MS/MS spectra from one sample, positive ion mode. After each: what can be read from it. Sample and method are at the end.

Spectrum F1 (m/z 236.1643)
84.081 2%
91.055 56% C7H7+
101.060 48% C5H9O2+
113.060 8% C6H9O2+
126.055 2%
138.055 3% C7H8NO2+ loss of C7H14
144.102 15% C7H14NO2+ loss of C7H8
148.075 2%
162.091 2%
176.106 3%
187.097 7%
190.085 2%
190.122 2%
204.102 3%
218.078 3%
218.117 6%
218.153 5%
236.164 100% precursor
Annotation: Ion formula C14H22NO2+; adduct and structure open. tR 216 s.
Structure candidates, most likely first: 0.24 benzyl-(4-methoxy-4-oxobutyl)-dimethylazanium, COC(=O)CCC[N+](C)(C)Cc1ccccc1 as [M]+ | 0.05 5-(1-phenylpropan-2-ylamino)pentanoic acid, CC(Cc1ccccc1)NCCCCC(=O)O as [M+H]+ | 0.71 not listed

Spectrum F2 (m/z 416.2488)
87.045 5% C4H7O2+
89.060 46% C4H9O2+
103.039 4%
103.076 5% C5H11O2+
117.055 100% C5H9O3+
133.086 33% C6H13O3+
161.081 10% C7H13O4+
177.112 8% C8H17O4+
399.220 7%
Annotation: Tentatively COC(=O)COCCOCCOCCOCCOCCOCCOCCO or a related isomer (C17H34O10, [M+NH4]+). tR 257 s.
Structure candidates for C17H34O10 [M+NH4]+, most likely first: 0.38 COC(=O)COCCOCCOCCOCCOCCOCCOCCO | 0.62 not listed

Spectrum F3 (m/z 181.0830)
84.056 8%
107.086 3%
121.065 4%
121.101 4%
135.081 5%
151.073 100% C7H12NaO2+ loss of CH2O
163.073 17% C8H12NaO2+ loss of H2O
163.087 3%
181.085 6% precursor
Annotation: Best ion formula, uncertain: C8H14NaO3+. May be an in-source fragment. tR 217 s.

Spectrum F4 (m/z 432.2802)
87.045 6% C4H7O2+
89.060 100% C4H9O2+ (*CCOCCO)
133.086 72% C6H13O3+ (*CCOCCOCCO)
177.112 19% C8H17O4+ (*CCOCCOCCOCCO)
221.138 3%
415.253 18% C18H39O10+ loss of NH3
Annotation: Likely Nonaethylene glycol, OCCOCCOCCOCCOCCOCCOCCOCCOCCO (C18H38O10, [M+NH4]+). tR 232 s.
Structure candidates for C18H38O10 [M+NH4]+, most likely first: 0.88 Nonaethylene glycol, OCCOCCOCCOCCOCCOCCOCCOCCOCCO | 0.12 not listed

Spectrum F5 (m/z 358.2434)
87.045 6% C4H7O2+
89.060 75% C4H9O2+
103.076 100% C5H11O2+ (*CCOCCOC)
117.055 3%
133.086 53% C6H13O3+
147.102 39% C7H15O3+ (*CCOCCOCCOC)
177.112 13% C8H17O4+
305.141 4%
323.115 5%
323.152 5%
341.126 4%
341.217 33% C15H33O8+ loss of NH3
Annotation: Likely COCCOCCOCCOCCOCCOCCOCCO (C15H32O8, [M+NH4]+). tR 232 s.
Structure candidates for C15H32O8 [M+NH4]+, most likely first: 0.75 COCCOCCOCCOCCOCCOCCOCCO | 0.25 not listed

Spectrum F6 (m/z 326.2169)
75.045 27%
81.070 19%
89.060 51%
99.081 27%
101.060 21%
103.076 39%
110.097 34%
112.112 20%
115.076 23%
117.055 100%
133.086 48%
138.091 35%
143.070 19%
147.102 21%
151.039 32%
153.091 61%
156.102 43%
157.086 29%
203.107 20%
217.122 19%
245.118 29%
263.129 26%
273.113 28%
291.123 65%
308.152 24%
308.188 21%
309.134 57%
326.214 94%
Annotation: Low-mass fragments fit 147.102 C7H15O3+, 133.086 C6H13O3+, 117.055 C5H9O3+, 115.076 C6H11O2+, 112.112 C7H14N+, 110.097 C7H12N+, 103.076 C5H11O2+, 101.060 C5H9O2+, 99.081 C6H11O+, 89.060 C4H9O2+, 81.070 C6H9+. tR 250 s.

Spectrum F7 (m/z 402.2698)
87.045 9% C4H7O2+
89.060 73% C4H9O2+
95.050 5% C6H7O+
97.065 5% C6H9O+
99.045 6% C5H7O2+
103.076 100% C5H11O2+
109.065 5% C7H9O+
117.055 8% C5H9O3+
133.086 55% C6H13O3+
139.074 6%
147.102 35% C7H15O3+
151.074 8%
163.075 5% C10H11O2+
177.113 14% C8H17O4+
261.114 5%
275.130 5%
303.124 6%
307.119 6%
321.134 8%
331.155 7%
339.143 6%
349.130 14%
349.166 9%
367.140 19%
367.178 6%
384.146 5%
385.147 10%
385.243 22% C17H37O9+ loss of NH3
Annotation: Tentatively COCCOCCOCCOCCOCCOCCOCCOCCO or a related isomer (C17H36O9, [M+NH4]+). tR 248 s.
Structure candidates for C17H36O9 [M+NH4]+, most likely first: 0.36 COCCOCCOCCOCCOCCOCCOCCOCCO | 0.64 not listed

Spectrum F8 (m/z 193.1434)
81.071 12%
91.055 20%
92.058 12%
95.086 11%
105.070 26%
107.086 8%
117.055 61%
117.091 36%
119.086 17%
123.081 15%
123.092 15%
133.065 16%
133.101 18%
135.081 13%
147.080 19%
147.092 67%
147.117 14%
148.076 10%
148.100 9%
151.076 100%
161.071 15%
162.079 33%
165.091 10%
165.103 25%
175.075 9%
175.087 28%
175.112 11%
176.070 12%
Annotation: Ion C9H21O4+, likely [M+H]+ of C9H20O4; structure open. tR 213 s.

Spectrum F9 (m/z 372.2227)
87.045 3%
89.060 29% C4H9O2+ (*CCOCCO)
103.039 7% C4H7O3+
103.076 7% C5H11O2+
117.055 100% C5H9O3+
133.086 22% C6H13O3+ (*CCOCCOCCO)
161.081 10% C7H13O4+
177.112 5% C8H17O4+ (*CCOCCOCCOCCO)
355.196 10% C15H31O9+ loss of NH3
Annotation: Likely COC(=O)COCCOCCOCCOCCOCCOCCO (C15H30O9, [M+NH4]+). tR 238 s.
Structure candidates for C15H30O9 [M+NH4]+, most likely first: 0.73 COC(=O)COCCOCCOCCOCCOCCOCCO | 0.05 O=C(O)CCOCCOCCOCCOCCOCCOCCO | 0.22 not listed

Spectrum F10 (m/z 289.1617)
139.073 5%
151.073 41%
163.072 100% C5H11N2O4+
165.088 84% C5H13N2O4+
177.088 12%
181.083 10%
195.099 73% C7H11N6O+ loss of C3H10O3
207.099 5% C8H11N6O+ loss of C2H10O3
225.109 23% C8H13N6O2+ loss of C2H8O2
227.125 5% C8H15N6O2+ loss of C2H6O2
229.134 3%
239.125 11% C9H15N6O2+ loss of CH6O2
257.128 26%
271.107 3%
Annotation: Ion C10H21N6O4+, likely [M+H]+ of C10H20N6O4; structure open. tR 227 s.
Structure candidates for C10H20N6O4 [M+H]+, most likely first: 0.33 COCNc1nc(NCOC)nc(N(CO)COC)n1 | 0.23 COCN(CO)c1nc(N)nc(N(COC)COC)n1 | 0.44 not listed

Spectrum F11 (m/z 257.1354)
151.073 78%
163.073 13% C6H7N6+ loss of C3H10O3
165.088 100% C6H9N6+ loss of C3H8O3
195.099 22% C7H11N6O+ loss of C2H6O2
Annotation: Best ion formula, uncertain: C9H17N6O3+. tR 259 s.
Structure candidates for C9H16N6O3 [M+H]+, most likely first: 0.11 COCNc1nc(NCC=O)nc(NCOC)n1 | 0.05 N-[4,6-bis(methoxymethylamino)-1,3,5-triazin-2-yl]acetamide, COCNc1nc(NCOC)nc(NC(C)=O)n1 | 0.84 not listed

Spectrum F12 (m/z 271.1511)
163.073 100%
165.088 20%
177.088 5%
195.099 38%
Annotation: Best ion formula, uncertain: C10H19N6O3+. This ion alone may not settle the call. tR 250 s.

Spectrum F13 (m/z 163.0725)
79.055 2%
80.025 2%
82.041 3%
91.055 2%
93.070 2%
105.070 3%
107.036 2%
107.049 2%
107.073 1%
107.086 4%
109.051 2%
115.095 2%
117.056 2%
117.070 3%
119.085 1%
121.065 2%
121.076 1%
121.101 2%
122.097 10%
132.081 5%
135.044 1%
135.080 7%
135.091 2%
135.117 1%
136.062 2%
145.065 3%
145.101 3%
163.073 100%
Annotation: Losses from the precursor: HCN to 136.062. Low-mass fragments fit 136.062 C5H6N5+, 121.076 C7H9N2+, 121.065 C8H9O+, 109.051 C4H5N4+, 107.086 C8H11+, 107.049 C7H7O+, 107.036 C4H3N4+, 93.070 C7H9+, 80.025 C3H2N3+. tR 230 s.

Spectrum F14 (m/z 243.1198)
151.073 100%
163.073 28% C6H7N6+ loss of C2H8O3
165.088 6% C6H9N6+ loss of C2H6O3
181.083 24% C6H9N6O+ loss of C2H6O2
Annotation: Best ion formula, uncertain: C8H15N6O3+. tR 212 s.

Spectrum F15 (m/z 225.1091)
98.060 5%
140.107 11%
149.060 3%
163.073 100% C8H12NaO2+ loss of C2H6O2
165.089 13% C8H14NaO2+ loss of C2H4O2
193.133 6%
Annotation: Best ion formula, uncertain: C10H18NaO4+. This spectrum alone may not be enough to confirm it. tR 229 s.

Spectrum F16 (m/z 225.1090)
119.086 3%
163.073 100% C8H12NaO2+ loss of C2H6O2
165.089 16% C8H14NaO2+ loss of C2H4O2
179.106 4%
207.102 4%
Annotation: Best ion formula, uncertain: C10H18NaO4+. This spectrum alone may not be enough to confirm it. tR 258 s.

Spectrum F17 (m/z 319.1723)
151.072 9%
163.072 100%
165.088 6%
177.088 5% C6H13N2O4+
181.083 20% C5H13N2O5+
195.099 16% C6H15N2O5+
225.109 46% C8H13N6O2+ loss of C3H10O3
239.124 4%
Annotation: Tentatively COCN(CO)c1nc(NCO)nc(N(COC)COC)n1 or a related isomer (C11H22N6O5, [M+H]+). tR 238 s.
Structure candidates for C11H22N6O5 [M+H]+, most likely first: 0.30 COCN(CO)c1nc(NCO)nc(N(COC)COC)n1 | 0.24 COCNc1nc(N(CO)COC)nc(N(CO)COC)n1 | 0.46 not listed

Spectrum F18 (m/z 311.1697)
87.045 5% C4H7O2+
89.060 29% C4H9O2+
103.039 10% C4H7O3+
103.076 14% C5H11O2+
117.055 100% C5H9O3+
133.086 12% C6H13O3+
161.081 5% C7H13O4+
249.107 18%
293.147 3%
Annotation: Tentatively COC(=O)COCCOCCOCCOCCOCCO (C13H26O8, [M+H]+). tR 221 s.
Structure candidates for C13H26O8 [M+H]+, most likely first: 0.60 COC(=O)COCCOCCOCCOCCOCCO | 0.40 not listed

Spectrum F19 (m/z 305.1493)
136.076 3%
151.073 26% C4H11N2O4+
163.073 100% C5H11N2O4+
164.070 8% C9H10NO2+
165.088 5%
177.088 5% C6H13N2O4+
181.083 73%
195.099 13%
196.096 3%
207.099 3%
225.109 46%
228.102 4%
229.134 3%
231.113 5% C13H15N2O2+ loss of C3H6O2
239.125 4%
243.120 5%
256.097 4% C15H14NO3+ loss of CH7NO
273.123 14% C15H17N2O3+ loss of CH4O
287.139 8% C16H19N2O3+ loss of H2O
288.123 12% C16H18NO4+ loss of NH3
305.150 79% precursor
Annotation: Ion C16H21N2O4+, likely [M+H]+ of C16H20N2O4; structure open. This scan alone may not settle the call. tR 241 s.
Structure candidates for C16H20N2O4 [M+H]+, most likely first: 0.34 Tomaymycin, CC=C1CC2C(OC)Nc3cc(O)c(OC)cc3C(=O)N2C1 | 0.66 not listed

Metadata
Source given for the study: environmental samples
Instrument: Q Exactive
Study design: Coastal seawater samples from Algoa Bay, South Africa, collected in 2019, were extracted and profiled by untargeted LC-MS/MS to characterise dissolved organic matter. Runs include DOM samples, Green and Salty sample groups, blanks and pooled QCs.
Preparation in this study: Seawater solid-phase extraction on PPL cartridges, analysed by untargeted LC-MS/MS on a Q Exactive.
Extract: PPL solid-phase extraction
Material: coastal sea water DOM
Project: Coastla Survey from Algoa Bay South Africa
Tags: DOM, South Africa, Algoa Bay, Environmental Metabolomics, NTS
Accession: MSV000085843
